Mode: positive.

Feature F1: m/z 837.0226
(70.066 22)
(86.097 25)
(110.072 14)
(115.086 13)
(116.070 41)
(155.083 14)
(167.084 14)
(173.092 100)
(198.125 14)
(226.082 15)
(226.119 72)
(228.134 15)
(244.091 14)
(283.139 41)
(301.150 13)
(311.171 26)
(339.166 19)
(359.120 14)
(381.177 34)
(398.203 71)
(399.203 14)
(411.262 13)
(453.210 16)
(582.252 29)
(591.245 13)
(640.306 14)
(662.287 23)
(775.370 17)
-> Small ions: 116.070 C5H10NO2+, 115.086 C5H11N2O+, 86.097 C5H12N+, 70.066 C4H8N+. RT 221 s.

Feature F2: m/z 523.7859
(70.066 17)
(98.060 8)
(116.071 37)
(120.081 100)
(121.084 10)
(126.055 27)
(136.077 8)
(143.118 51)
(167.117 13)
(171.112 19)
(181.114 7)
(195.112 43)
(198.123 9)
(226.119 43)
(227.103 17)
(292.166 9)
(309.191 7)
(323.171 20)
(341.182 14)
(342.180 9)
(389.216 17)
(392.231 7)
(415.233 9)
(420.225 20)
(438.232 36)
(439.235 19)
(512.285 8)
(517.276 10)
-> Small ions: 116.071 C5H10NO2+, 70.066 C4H8N+. RT 227 s.

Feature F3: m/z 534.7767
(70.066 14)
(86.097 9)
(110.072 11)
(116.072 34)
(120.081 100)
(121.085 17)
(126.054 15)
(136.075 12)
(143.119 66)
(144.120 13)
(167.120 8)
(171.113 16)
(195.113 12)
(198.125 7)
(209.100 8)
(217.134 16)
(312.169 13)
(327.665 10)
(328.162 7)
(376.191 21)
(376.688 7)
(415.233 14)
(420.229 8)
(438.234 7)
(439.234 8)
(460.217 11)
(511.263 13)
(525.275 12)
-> Small ions: 116.072 C5H10NO2+, 86.097 C5H12N+, 70.066 C4H8N+. RT 227 s.

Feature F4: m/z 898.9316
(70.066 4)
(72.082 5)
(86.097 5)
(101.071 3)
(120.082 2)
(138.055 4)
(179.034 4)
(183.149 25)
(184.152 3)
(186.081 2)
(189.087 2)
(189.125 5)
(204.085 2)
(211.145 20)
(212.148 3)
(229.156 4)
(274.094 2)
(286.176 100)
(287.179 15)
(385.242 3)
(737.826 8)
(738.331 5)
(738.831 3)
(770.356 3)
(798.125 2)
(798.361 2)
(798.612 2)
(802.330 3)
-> Small ions: 86.097 C5H12N+, 72.082 C4H10N+. RT 228 s.

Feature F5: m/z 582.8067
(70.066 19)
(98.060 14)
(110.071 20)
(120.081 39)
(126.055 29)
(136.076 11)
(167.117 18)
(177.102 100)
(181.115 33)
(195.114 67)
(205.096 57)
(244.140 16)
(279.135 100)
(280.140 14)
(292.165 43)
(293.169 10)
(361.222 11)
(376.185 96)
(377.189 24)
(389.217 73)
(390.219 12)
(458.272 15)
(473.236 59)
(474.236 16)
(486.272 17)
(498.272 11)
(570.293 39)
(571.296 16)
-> Small ions: 70.066 C4H8N+. RT 229 s.

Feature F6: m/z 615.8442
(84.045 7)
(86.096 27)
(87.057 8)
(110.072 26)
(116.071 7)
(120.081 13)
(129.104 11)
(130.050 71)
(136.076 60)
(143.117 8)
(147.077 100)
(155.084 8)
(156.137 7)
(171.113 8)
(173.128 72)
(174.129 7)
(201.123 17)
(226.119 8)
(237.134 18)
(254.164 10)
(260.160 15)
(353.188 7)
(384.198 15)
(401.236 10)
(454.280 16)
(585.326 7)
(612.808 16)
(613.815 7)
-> Small ions: 116.071 C5H10NO2+, 87.057 C3H7N2O+, 86.096 C5H12N+. RT 231 s.

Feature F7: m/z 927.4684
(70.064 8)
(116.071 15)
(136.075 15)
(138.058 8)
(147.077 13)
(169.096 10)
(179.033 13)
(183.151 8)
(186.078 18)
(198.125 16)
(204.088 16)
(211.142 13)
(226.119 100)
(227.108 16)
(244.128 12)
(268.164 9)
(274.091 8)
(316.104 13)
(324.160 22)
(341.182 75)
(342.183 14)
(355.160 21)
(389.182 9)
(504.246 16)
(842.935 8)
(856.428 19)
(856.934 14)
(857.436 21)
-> Small ions: 116.071 C5H10NO2+, 70.064 C4H8N+. RT 234 s.

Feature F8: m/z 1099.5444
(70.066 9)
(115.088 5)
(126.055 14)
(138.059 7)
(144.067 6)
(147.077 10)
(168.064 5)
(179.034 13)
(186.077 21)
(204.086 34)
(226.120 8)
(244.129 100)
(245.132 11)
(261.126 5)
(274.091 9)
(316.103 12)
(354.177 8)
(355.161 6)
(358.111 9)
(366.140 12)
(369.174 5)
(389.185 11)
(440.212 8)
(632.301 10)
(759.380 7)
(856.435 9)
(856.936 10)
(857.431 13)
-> Small ions: 115.088 C5H11N2O+, 70.066 C4H8N+. RT 234 s.

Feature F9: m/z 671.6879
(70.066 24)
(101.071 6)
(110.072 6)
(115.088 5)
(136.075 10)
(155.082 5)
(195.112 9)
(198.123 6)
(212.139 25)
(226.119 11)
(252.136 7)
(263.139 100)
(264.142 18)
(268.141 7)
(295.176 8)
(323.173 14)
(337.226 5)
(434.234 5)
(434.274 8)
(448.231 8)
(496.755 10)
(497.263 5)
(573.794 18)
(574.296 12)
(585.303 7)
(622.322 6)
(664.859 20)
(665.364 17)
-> Small ions: 101.071 C4H9N2O+, 70.066 C4H8N+. RT 236 s.

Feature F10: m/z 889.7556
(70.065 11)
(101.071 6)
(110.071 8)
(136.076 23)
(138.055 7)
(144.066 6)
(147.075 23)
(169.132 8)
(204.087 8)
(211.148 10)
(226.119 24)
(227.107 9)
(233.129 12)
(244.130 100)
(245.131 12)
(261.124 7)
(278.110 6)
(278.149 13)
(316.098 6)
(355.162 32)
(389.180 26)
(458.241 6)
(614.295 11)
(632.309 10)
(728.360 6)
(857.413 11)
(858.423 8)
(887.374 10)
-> Small ions: 147.075 C5H11N2O3+, 101.071 C4H9N2O+, 70.065 C4H8N+. RT 237 s.

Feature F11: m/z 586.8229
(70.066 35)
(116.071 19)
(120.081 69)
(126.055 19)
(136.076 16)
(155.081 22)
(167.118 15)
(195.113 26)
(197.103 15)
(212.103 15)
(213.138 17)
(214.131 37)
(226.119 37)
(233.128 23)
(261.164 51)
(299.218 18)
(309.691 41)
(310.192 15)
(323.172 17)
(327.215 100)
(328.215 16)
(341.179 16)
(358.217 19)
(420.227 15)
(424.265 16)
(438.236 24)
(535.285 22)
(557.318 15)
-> Small ions: 116.071 C5H10NO2+, 70.066 C4H8N+. RT 238 s.

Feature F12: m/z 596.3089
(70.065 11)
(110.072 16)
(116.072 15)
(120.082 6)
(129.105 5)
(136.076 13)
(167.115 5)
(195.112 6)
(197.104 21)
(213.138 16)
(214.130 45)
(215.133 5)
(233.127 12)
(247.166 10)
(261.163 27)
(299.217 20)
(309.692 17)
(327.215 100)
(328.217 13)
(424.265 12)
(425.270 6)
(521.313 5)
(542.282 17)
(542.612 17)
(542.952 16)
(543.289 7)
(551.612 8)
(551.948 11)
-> Mass differences fit 3 H2O to 542.282. Small ions: 116.072 C5H10NO2+, 70.065 C4H8N+. RT 239 s.

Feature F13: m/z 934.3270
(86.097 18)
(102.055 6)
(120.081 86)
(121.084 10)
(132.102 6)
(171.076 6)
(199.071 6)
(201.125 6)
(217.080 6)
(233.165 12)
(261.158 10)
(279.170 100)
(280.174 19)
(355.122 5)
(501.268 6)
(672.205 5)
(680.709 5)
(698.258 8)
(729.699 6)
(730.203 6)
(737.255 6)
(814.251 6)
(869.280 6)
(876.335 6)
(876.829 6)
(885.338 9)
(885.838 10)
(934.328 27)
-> Small ions: 102.055 C4H8NO2+, 86.097 C5H12N+. RT 240 s.

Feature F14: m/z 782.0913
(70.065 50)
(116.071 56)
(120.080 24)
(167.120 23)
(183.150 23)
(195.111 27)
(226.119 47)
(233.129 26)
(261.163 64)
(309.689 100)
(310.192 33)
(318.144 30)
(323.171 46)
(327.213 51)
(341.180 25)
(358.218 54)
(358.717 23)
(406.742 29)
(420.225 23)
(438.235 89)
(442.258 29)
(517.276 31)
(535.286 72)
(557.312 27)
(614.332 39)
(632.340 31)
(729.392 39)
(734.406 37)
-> Small ions: 167.120 C9H15N2O+, 116.071 C5H10NO2+, 70.065 C4H8N+. RT 240 s.

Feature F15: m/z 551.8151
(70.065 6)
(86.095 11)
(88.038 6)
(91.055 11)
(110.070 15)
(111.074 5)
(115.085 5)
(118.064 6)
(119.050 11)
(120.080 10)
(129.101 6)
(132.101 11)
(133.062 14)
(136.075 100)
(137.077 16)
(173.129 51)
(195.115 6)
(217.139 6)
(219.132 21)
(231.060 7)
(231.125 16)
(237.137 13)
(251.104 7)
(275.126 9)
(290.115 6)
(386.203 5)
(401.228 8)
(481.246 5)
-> Small ions: 88.038 C3H6NO2+, 86.095 C5H12N+, 70.065 C4H8N+. RT 242 s.

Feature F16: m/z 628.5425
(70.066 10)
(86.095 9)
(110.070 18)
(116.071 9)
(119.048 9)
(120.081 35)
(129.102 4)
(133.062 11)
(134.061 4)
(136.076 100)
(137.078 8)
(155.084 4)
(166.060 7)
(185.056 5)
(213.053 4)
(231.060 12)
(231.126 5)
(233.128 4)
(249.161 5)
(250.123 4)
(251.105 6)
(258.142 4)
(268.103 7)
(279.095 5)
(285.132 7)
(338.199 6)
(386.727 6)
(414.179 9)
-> Small ions: 116.071 C5H10NO2+, 86.095 C5H12N+, 70.066 C4H8N+. RT 242 s.

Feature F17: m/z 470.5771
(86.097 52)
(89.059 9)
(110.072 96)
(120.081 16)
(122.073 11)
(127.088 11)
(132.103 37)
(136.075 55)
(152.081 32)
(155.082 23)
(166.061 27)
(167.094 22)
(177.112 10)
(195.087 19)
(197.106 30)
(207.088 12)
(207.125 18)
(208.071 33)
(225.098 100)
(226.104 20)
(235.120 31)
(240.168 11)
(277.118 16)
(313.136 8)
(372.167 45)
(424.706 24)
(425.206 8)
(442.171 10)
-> Small ions: 89.059 C4H9O2+, 86.097 C5H12N+. RT 243 s.

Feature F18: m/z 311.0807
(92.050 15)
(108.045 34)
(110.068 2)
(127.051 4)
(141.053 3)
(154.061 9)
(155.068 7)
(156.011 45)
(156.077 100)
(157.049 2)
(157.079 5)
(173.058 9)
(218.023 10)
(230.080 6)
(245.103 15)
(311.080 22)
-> [M+H]+ of C12H14N4O4S, probably Sulfadimethoxine, COc1cc(NS(=O)(=O)c2ccc(N)cc2)nc(OC)n1. Likely class: Benzene and substituted derivatives. RT 243 s.
Assigned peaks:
  311.080 C12H15N4O4S+ (precursor)
  245.103 C12H13N4O2+
  218.023 C6H8N3O4S+ from *S(=O)(=O)Nc1cc(OC)nc(OC)n1
  156.077 C6H10N3O2+ from *Nc1cc(OC)nc(OC)n1
  156.011 C6H6NO2S+ from *S(=O)(=O)c1ccc(N)cc1
  154.061 C6H8N3O2+ from *Nc1cc(OC)nc(OC)n1
  127.051 C5H7N2O2+
  108.045 C6H6NO+
  92.050 C6H6N+ from *c1ccc(N)cc1
Ranked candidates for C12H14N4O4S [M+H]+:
  Sulfadimethoxine, COc1cc(NS(=O)(=O)c2ccc(N)cc2)nc(OC)n1 (0.79)
  sulphamoprine, COc1cc(OC)nc(NS(=O)(=O)c2ccc(N)cc2)n1 (0.09)
  Sulfadoxine, COc1ncnc(NS(=O)(=O)c2ccc(N)cc2)c1OC (0.05)
  something else (0.07)

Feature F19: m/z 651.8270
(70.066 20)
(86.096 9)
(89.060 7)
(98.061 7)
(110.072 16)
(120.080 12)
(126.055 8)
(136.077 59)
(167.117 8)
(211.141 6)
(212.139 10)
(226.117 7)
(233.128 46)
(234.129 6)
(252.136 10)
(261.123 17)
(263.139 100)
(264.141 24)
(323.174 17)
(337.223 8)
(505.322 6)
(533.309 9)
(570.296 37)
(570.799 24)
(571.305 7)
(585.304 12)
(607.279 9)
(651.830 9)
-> Small ions: 89.060 C4H9O2+, 86.096 C5H12N+, 70.066 C4H8N+. RT 245 s.

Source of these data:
Species: Homo sapiens
Mass spectrometer: maXis
Study design: Saliva from ten healthy volunteers was collected at nine time points over a day, with some time points taken before and after tooth brushing. The study profiles saliva metabolite variation over time and with brushing.
Extract: methanol
Time: time point 6
Material: saliva
Data set: SEED - Saliva Metabolomics
Keywords: SEED, Saliva
MassIVE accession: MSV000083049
